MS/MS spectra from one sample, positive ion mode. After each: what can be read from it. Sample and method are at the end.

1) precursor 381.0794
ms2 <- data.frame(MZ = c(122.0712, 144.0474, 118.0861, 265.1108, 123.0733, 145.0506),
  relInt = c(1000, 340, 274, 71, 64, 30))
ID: Ion formula probably C15H18NaO10+. A better scan would help confirm this. tR 0.2 min.

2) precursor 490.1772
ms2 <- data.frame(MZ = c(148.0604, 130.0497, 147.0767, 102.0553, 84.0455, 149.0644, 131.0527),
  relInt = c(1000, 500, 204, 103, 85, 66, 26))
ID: Probably not a sample metabolite as such: magnesium adduct ion, MgC17H30N4O11+. tR 0.3 min.

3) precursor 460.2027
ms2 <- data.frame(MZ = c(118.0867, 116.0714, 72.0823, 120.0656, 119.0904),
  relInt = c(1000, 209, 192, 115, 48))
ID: Fragments with one fitting formula: 120.0656 C4H10NO3+, 118.0867 C5H12NO2+, 116.0714 C5H10NO2+, 72.0823 C4H10N+. Ranked ion formulas (unconfirmed): C17H34NO13+, score 0.54; C21H34NO8S+, score 0.11. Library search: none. tR 0.3 min.

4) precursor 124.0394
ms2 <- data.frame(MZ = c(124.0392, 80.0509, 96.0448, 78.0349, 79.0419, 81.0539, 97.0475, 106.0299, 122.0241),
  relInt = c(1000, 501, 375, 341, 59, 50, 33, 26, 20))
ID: Likely nicotinic acid, O=C(O)c1cccnc1 (C6H5NO2, [M+H]+). Class: Pyridines and derivatives. tR 0.3 min.
Peak assignments: m/z 124.0392 C6H6NO2+ (precursor); m/z 106.0299 C6H4NO+ (loss of H2O); m/z 96.0448 C5H6NO+ (loss of CO); m/z 80.0509 C5H6N+ (loss of CO2); m/z 78.0349 C5H4N+ (loss of CH2O2)
Structure candidates for C6H5NO2 [M+H]+, most likely first: nicotinic acid, O=C(O)c1cccnc1: 0.89; something else: 0.11

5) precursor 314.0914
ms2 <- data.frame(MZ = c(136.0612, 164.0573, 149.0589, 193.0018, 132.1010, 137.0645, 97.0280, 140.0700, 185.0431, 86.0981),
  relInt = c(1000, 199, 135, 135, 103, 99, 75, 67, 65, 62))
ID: C11H16N5O4S+; most likely C11H15N5O4S as [M+H]+. No structure assigned. tR 0.4 min.
Peak assignments: m/z 164.0573 C6H6N5O+; m/z 140.0700 C7H10NO2+; m/z 97.0280 C5H5O2+; m/z 86.0981 C5H12N+
Structure candidates for C11H15N5O4S [M+H]+, most likely first: 5'-Deoxy-5'-(methylsulfinyl)adenosine, C[S+]([O-])CC1OC(n2cnc3c(N)ncnc32)C(O)C1O: 0.26; something else: 0.74

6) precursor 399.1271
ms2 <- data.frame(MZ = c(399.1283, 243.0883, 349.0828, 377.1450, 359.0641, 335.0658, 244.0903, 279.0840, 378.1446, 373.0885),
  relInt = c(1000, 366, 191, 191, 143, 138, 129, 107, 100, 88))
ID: Tentatively Riboflavin, Cc1cc2nc3c(=O)[nH]c(=O)nc-3n(CC(O)C(O)C(O)CO)c2cc1C (C17H20N4O6, [M+Na]+). A better scan would help confirm this. tR 3.3 min.
Structure candidates for C17H20N4O6 [M+Na]+, most likely first: Riboflavin, Cc1cc2nc3c(=O)[nH]c(=O)nc-3n(CC(O)C(O)C(O)CO)c2cc1C: 0.60; Cc1ccc2c(nc3c(=O)[nH]c(=O)nc-3n2CC(O)C(O)C(O)CO)c1C: 0.03; something else: 0.37

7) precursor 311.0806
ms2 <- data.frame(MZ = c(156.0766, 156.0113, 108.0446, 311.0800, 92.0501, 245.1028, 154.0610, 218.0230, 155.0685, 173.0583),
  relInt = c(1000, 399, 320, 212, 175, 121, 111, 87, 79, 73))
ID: Likely Sulfadimethoxine, COc1cc(NS(=O)(=O)c2ccc(N)cc2)nc(OC)n1 (C12H14N4O4S, [M+H]+). Class: Benzene and substituted derivatives. tR 4.4 min.
Peak assignments: m/z 311.0800 C12H15N4O4S+ (precursor); m/z 245.1028 C12H13N4O2+ (loss of H2O2S); m/z 218.0230 C6H8N3O4S+ (piece *S(=O)(=O)Nc1cc(OC)nc(OC)n1); m/z 156.0766 C6H10N3O2+ (piece *Nc1cc(OC)nc(OC)n1); m/z 156.0113 C6H6NO2S+ (piece *S(=O)(=O)c1ccc(N)cc1); m/z 154.0610 C6H8N3O2+ (piece *Nc1cc(OC)nc(OC)n1); m/z 108.0446 C6H6NO+; m/z 92.0501 C6H6N+ (piece *c1ccc(N)cc1)
Structure candidates for C12H14N4O4S [M+H]+, most likely first: Sulfadimethoxine, COc1cc(NS(=O)(=O)c2ccc(N)cc2)nc(OC)n1: 0.79; sulphamoprine, COc1cc(OC)nc(NS(=O)(=O)c2ccc(N)cc2)n1: 0.09; Sulfadoxine, COc1ncnc(NS(=O)(=O)c2ccc(N)cc2)c1OC: 0.05; something else: 0.07

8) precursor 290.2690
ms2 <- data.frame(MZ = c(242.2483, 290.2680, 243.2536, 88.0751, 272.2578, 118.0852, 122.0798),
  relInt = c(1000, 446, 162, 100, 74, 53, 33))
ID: C16H36NO3+; most likely C16H35NO3 as [M+H]+. No structure assigned. tR 5.9 min.
Peak assignments: m/z 290.2680 C16H36NO3+ (precursor); m/z 272.2578 C16H34NO2+ (loss of H2O); m/z 242.2483 C15H32NO+ (loss of CH4O2); m/z 118.0852 C5H12NO2+; m/z 88.0751 C4H10NO+
Structure candidates for C16H35NO3 [M+H]+, most likely first: N,N-bis(2-hydroxyethyl)dodecan-1-amine oxide, CCCCCCCCCCCC[N+]([O-])(CCO)CCO: 0.46; something else: 0.54

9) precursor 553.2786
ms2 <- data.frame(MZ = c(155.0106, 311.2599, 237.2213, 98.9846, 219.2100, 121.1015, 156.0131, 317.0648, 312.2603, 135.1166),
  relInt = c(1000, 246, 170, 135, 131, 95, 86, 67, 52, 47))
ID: Tentatively the lipid LPI 16:1 (C25H47O12P, [M+H-H2O]+). tR 6.4 min.
Peak assignments: m/z 317.0648 C9H18O10P+; m/z 311.2599 C19H35O3+; m/z 237.2213 C16H29O+; m/z 219.2100 C16H27+; m/z 155.0106 C3H8O5P+; m/z 135.1166 C10H15+; m/z 121.1015 C9H13+; m/z 98.9846 H4O4P+

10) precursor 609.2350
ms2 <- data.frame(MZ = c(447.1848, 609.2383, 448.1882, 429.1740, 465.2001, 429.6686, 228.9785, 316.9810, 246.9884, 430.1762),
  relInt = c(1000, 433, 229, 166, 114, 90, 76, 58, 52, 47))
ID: Ion formula probably C31H38NaO11+. Another ion of the same compound would help confirm this. tR 6.4 min.

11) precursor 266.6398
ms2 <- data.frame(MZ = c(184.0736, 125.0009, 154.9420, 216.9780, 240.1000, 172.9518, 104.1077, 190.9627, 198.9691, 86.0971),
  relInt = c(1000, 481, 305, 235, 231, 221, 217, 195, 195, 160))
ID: No confident formula. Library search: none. tR 6.6 min.

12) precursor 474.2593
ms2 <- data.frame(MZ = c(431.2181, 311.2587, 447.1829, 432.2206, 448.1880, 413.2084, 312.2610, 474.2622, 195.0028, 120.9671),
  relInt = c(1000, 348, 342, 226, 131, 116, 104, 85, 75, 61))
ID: Tentatively the lipid LPE 16:1 (C21H42NO7P, [M+Na]+). tR 6.6 min.
Peak assignments: m/z 474.2622 C21H42NNaO7P+ (precursor); m/z 431.2181 C19H37NaO7P+ (loss of C2H5N); m/z 413.2084 C19H35NaO6P+ (loss of C2H7NO); m/z 195.0028 C3H9NaO6P+

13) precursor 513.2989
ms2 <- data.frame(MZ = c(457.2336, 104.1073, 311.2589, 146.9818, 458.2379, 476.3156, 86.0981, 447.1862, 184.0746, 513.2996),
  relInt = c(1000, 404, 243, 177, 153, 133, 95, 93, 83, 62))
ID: Mass differences fit C4H8 to 457.2336. Fragments with one fitting formula: 104.1073 C5H14NO+, 86.0981 C5H12N+. Possible markers: 104.1073 (choline). No confident formula. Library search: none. tR 6.7 min.

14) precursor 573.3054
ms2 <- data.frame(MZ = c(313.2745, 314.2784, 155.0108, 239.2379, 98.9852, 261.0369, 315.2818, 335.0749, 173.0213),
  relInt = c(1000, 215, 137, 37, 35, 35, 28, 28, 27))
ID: Probably LPI 16:0, C25H49O12P, as [M+H]+. tR 6.9 min.
Peak assignments: m/z 313.2745 C19H37O3+; m/z 155.0108 C3H8O5P+

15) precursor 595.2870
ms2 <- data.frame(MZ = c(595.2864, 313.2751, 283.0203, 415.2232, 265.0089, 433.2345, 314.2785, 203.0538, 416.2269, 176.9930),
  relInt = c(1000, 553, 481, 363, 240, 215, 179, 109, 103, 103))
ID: Probably LPI 16:0, C25H49O12P, as [M+Na]+. tR 6.9 min.
Peak assignments: m/z 595.2864 C25H49NaO12P+ (precursor); m/z 433.2345 C19H39NaO7P+; m/z 415.2232 C19H37NaO6P+; m/z 313.2751 C19H37O3+; m/z 265.0089 C6H11NaO8P+; m/z 176.9930 C3H7NaO5P+

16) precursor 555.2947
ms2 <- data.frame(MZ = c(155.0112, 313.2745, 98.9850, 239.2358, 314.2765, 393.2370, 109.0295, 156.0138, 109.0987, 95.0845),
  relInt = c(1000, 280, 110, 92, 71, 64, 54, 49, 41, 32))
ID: Probably LPI 16:0, C25H49O12P, as [M+H-H2O]+. tR 6.9 min.
Peak assignments: m/z 313.2745 C19H37O3+; m/z 239.2358 C16H31O+; m/z 155.0112 C3H8O5P+; m/z 109.0295 C6H5O2+; m/z 98.9850 H4O4P+

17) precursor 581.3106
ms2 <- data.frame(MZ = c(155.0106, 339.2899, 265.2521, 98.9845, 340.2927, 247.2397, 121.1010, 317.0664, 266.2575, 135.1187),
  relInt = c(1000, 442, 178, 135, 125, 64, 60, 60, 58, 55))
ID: Tentatively the lipid LPI 18:1 (C27H51O12P, [M+H-H2O]+). tR 6.9 min.
Peak assignments: m/z 339.2899 C21H39O3+; m/z 265.2521 C18H33O+; m/z 155.0106 C3H8O5P+; m/z 121.1010 C9H13+; m/z 98.9845 H4O4P+

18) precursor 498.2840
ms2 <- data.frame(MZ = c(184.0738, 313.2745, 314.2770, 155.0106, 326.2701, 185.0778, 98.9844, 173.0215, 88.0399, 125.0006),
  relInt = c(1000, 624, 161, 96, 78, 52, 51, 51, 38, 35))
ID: Tentatively the lipid LPS 16:0 (C22H44NO9P, [M+H]+). tR 6.9 min.
Peak assignments: m/z 326.2701 C19H36NO3+; m/z 313.2745 C19H37O3+; m/z 184.0738 C5H15NO4P+; m/z 173.0215 C3H10O6P+; m/z 155.0106 C3H8O5P+; m/z 98.9844 H4O4P+

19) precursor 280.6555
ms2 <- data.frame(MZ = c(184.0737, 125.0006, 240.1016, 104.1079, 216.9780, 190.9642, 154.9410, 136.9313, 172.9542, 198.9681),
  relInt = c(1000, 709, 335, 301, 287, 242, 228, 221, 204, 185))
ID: Likely inorganic or metal-containing ion. A better scan would help confirm this. tR 7.1 min.

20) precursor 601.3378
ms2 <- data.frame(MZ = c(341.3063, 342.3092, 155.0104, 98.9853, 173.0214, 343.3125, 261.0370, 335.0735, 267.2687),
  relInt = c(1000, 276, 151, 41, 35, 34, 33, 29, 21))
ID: Probably LPI 18:0, C27H53O12P, as [M+H]+. tR 7.5 min.
Peak assignments: m/z 341.3063 C21H41O3+; m/z 155.0104 C3H8O5P+; m/z 98.9853 H4O4P+

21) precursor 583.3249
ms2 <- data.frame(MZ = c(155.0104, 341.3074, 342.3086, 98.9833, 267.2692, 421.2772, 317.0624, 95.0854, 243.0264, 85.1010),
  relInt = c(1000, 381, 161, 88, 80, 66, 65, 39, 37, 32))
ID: Probably LPI 18:0, C27H53O12P, as [M+H-H2O]+. tR 7.5 min.
Peak assignments: m/z 421.2772 C21H41O8+; m/z 341.3074 C21H41O3+; m/z 267.2692 C18H35O+; m/z 155.0104 C3H8O5P+; m/z 98.9833 H4O4P+

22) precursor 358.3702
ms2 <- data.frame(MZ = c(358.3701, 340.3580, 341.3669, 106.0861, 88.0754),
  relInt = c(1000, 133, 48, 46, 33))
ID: Composition C22H48NO2+; not identified further. A better scan would help confirm this. tR 7.8 min.
Peak assignments: m/z 358.3701 C22H48NO2+ (precursor); m/z 340.3580 C22H46NO+ (loss of H2O)

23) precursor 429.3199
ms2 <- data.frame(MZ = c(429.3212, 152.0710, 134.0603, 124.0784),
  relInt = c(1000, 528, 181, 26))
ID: Composition C24H45O6+; not identified further. A better scan would help confirm this. tR 7.8 min.

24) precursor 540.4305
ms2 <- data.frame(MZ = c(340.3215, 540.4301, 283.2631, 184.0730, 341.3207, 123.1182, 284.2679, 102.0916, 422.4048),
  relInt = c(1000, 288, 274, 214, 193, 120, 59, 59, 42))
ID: C31H58NO6+; most likely C31H57NO6 as [M+H]+. No structure assigned. Class: Fatty Acyls. tR 7.9 min.
Peak assignments: m/z 540.4301 C31H58NO6+ (precursor); m/z 340.3215 C21H42NO2+; m/z 283.2631 C18H35O2+; m/z 123.1182 C9H15+; m/z 102.0916 C5H12NO+
Structure candidates for C31H57NO6 [M+H]+, most likely first: CCCCCCCCCCCCCCCC(=O)OCCN1C(C)(C)CC(OC(=O)CCC(=O)O)CC1(C)C (in silico): 0.23; something else: 0.77

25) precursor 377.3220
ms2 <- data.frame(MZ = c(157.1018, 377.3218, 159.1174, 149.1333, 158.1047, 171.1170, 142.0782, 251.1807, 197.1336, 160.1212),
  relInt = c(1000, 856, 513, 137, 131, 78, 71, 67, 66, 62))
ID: Ion formula probably C28H41+. tR 8.4 min.
Peak assignments: m/z 377.3218 C28H41+ (precursor); m/z 251.1807 C19H23+; m/z 197.1336 C15H17+; m/z 171.1170 C13H15+; m/z 159.1174 C12H15+; m/z 157.1018 C12H13+; m/z 149.1333 C11H17+

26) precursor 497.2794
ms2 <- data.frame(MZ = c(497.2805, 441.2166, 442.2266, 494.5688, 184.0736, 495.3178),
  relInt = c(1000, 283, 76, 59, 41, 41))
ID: C28H43NaO4P+; most likely C28H43O4P as [M+Na]+. No structure assigned. Another ion of the same compound would help confirm this. tR 8.4 min.
Peak assignments: m/z 497.2805 C28H43NaO4P+ (precursor); m/z 441.2166 C24H35NaO4P+ (loss of C4H8)

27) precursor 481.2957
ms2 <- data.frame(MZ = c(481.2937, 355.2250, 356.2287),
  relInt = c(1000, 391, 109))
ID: C28H42NaO5+; most likely C28H42O5 as [M+Na]+. No structure assigned. tR 8.5 min.
Structure candidates for C28H42O5 [M+Na]+, most likely first: Chaxine B, CC(C)C(C)C=CC(C)C1CCC2C(=CC(=O)OC3(C)CCC(O)CC3=O)C(=O)CCC21C: 0.30; CC(C)C(C)C=CC(C)C1CCC2C(=CC(=O)OC3CCC(C)(O)C(=O)C3)C(=O)CCC21C: 0.03; something else: 0.67

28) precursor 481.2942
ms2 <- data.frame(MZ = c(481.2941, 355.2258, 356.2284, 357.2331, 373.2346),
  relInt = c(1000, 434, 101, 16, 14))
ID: C28H42NaO5+; most likely C28H42O5 as [M+Na]+. No structure assigned. tR 8.5 min.
Structure candidates for C28H42O5 [M+Na]+, most likely first: Chaxine B, CC(C)C(C)C=CC(C)C1CCC2C(=CC(=O)OC3(C)CCC(O)CC3=O)C(=O)CCC21C: 0.30; CC(C)C(C)C=CC(C)C1CCC2C(=CC(=O)OC3CCC(C)(O)C(=O)C3)C(=O)CCC21C: 0.03; something else: 0.67

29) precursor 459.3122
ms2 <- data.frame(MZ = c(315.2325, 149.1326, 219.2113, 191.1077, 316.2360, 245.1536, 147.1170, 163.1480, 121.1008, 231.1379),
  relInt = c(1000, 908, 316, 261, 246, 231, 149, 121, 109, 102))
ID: C28H43O5+; most likely C28H42O5 as [M+H]+. No structure assigned. tR 8.5 min.
Peak assignments: m/z 315.2325 C21H31O2+; m/z 245.1536 C16H21O2+; m/z 231.1379 C15H19O2+; m/z 219.2113 C16H27+; m/z 191.1077 C12H15O2+; m/z 163.1480 C12H19+; m/z 149.1326 C11H17+; m/z 147.1170 C11H15+; m/z 121.1008 C9H13+
Structure candidates for C28H42O5 [M+H]+, most likely first: Chaxine B, CC(C)C(C)C=CC(C)C1CCC2C(=CC(=O)OC3(C)CCC(O)CC3=O)C(=O)CCC21C: 0.19; something else: 0.81

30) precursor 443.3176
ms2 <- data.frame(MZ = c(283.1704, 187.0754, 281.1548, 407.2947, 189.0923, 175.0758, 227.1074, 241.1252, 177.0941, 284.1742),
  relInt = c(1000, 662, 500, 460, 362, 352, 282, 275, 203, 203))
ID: C28H43O4+; most likely C28H42O4 as [M+H]+. No structure assigned. tR 8.7 min.
Peak assignments: m/z 407.2947 C28H39O2+ (loss of 2 H2O); m/z 283.1704 C19H23O2+; m/z 227.1074 C15H15O2+; m/z 189.0923 C12H13O2+; m/z 187.0754 C12H11O2+; m/z 175.0758 C11H11O2+

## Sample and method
Source given for the study: food metagenome
MS platform: maXis
Method: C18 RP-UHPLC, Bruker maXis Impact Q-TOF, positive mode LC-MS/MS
Material: food and beverage
Extract: ethanol
Study: Global Foodomics dataset 3500
MassIVE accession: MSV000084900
